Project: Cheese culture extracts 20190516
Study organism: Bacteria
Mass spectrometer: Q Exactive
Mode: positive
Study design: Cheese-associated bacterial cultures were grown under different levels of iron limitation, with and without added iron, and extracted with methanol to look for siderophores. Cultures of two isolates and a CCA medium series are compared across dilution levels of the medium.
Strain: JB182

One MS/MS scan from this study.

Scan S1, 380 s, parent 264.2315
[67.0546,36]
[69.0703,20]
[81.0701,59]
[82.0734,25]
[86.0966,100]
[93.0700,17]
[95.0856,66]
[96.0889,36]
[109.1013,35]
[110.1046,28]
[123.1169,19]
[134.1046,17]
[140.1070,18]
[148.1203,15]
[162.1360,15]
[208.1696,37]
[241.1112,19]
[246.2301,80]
Precursor loses C4H8 to 208.1696. By mass alone: 140.1070 C8H14NO+, 123.1169 C9H15+, 109.1013 C8H13+, 95.0856 C7H11+, 93.0700 C7H9+, 86.0966 C5H12N+, 81.0701 C6H9+, 69.0703 C5H9+, 67.0546 C5H7+. Possible markers: 86.0966 (leucine or isoleucine immonium).
